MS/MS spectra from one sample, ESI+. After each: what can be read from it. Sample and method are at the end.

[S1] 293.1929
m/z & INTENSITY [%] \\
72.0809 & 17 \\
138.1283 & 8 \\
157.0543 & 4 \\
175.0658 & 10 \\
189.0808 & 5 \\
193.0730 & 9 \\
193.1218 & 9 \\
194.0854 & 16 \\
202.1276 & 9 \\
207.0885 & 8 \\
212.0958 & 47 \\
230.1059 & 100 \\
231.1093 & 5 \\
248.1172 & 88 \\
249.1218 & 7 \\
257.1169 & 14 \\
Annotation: Small ions: 72.0809 C4H10N+. Elutes at 244 s.

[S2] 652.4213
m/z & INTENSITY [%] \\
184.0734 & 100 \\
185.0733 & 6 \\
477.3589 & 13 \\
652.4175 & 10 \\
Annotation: A weak lead: PC 24:1;O2, C32H62NO10P, [M+H]+. Elutes at 450 s.
Peaks: 477.3589 = C29H49O5+; 652.4175 = C32H63NO10P+ (precursor)

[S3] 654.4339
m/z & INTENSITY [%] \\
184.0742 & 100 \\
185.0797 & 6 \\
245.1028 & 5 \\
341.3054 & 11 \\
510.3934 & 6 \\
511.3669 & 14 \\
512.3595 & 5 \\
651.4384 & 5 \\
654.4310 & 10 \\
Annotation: Tentative composition C32H65NO10P+. Elutes at 466 s.
Peaks: 245.1028 = C11H17O6+; 341.3054 = C21H41O3+; 510.3934 = C26H57NO6P+; 654.4310 = C32H65NO10P+ (precursor)

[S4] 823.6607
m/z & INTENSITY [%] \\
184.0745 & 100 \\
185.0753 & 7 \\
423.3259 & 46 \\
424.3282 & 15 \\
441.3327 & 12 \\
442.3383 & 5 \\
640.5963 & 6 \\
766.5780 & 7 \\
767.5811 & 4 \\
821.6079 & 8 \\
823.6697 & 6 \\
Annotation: Tentative composition C46H93N2NaO6P+. A better scan would help confirm this. Elutes at 566 s.

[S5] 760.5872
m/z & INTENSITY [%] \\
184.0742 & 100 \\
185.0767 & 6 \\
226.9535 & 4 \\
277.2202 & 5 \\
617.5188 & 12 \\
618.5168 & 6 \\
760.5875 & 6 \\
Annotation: Ion C42H83NO8P+, likely [M+H]+ of C42H82NO8P; structure open. Likely class: Glycerophospholipids. Elutes at 627 s.

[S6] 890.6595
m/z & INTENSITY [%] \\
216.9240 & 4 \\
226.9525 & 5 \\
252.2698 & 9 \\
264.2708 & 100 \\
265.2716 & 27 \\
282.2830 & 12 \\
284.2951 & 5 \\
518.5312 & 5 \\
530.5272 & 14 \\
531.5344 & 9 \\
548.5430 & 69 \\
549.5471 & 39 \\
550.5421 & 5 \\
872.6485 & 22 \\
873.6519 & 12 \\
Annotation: Ion formula C48H92NO13+; adduct and structure open. Likely class: Sphingolipids. Elutes at 639 s.
Peaks: 252.2698 = C17H34N+; 284.2951 = C18H38NO+; 518.5312 = C35H68NO+; 530.5272 = C36H68NO+; 548.5430 = C36H70NO2+; 872.6485 = C48H90NO12+; 873.6519 = C48H91NO12+•

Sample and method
Source given for the study: food metagenome
Acquired on: maXis
Method: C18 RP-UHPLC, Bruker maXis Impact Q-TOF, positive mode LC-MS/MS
Extract: ethanol
Material: food and beverage
Dataset: Global Foodomics dataset 3500
Repository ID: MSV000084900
